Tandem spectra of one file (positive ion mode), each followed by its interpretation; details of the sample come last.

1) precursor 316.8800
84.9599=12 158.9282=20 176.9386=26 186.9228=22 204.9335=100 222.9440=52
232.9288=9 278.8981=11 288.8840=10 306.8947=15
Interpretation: Reads as inorganic or metal-containing ion. Estimated probability 0.80. RT = 0.2 min

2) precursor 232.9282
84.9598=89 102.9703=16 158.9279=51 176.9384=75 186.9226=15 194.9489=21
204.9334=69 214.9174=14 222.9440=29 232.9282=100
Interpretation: Reads as inorganic or metal-containing ion. Estimated probability 0.80. RT = 0.2 min

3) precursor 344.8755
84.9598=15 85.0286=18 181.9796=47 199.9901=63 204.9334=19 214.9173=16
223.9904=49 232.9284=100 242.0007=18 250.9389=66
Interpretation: Reads as inorganic or metal-containing ion. This scan alone may not settle the call. Estimated probability 0.78. RT = 0.2 min

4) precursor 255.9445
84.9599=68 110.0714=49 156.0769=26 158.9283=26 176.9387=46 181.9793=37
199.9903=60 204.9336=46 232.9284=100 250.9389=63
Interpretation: Reads as inorganic or metal-containing ion. Estimated probability 0.80. RT = 0.2 min

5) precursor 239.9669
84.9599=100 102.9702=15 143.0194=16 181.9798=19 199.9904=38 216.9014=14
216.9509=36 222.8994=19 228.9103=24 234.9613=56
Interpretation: No annotation. RT = 0.2 min

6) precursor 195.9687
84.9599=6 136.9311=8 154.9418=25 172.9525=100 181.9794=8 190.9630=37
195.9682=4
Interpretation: Reads as inorganic or metal-containing ion. Estimated probability 0.80. RT = 0.3 min

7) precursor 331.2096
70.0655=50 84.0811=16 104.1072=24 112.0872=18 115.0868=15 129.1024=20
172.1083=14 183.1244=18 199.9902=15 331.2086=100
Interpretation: Small ions: 172.1083 C7H14N3O2+, 129.1024 C6H13N2O+, 115.0868 C5H11N2O+, 112.0872 C5H10N3+, 104.1072 C5H14NO+, 84.0811 C5H10N+, 70.0655 C4H8N+. Often a marker: 104.1072 (choline), 84.0811 (lysine or pipecolate immonium), 70.0655 (proline immonium); isomers are possible. Formula candidates: C13H27N6O4+ 0.32. RT = 0.3 min

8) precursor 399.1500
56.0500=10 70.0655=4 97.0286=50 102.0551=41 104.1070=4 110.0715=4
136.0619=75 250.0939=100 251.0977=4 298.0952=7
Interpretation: Small ions: 136.0619 C5H6N5+, 102.0551 C4H8NO2+, 97.0286 C5H5O2+, 56.0500 C3H6N+. Often a marker: 136.0619 (protonated adenine); isomers are possible. RT = 0.3 min

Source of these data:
Sample origin: Mus musculus
Mass spectrometer: Q Exactive
Method: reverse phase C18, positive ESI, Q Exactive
Material: stomach
Extract: methanol-water (1:1)
Data set: ABX 3D Mouse Plates 1-16
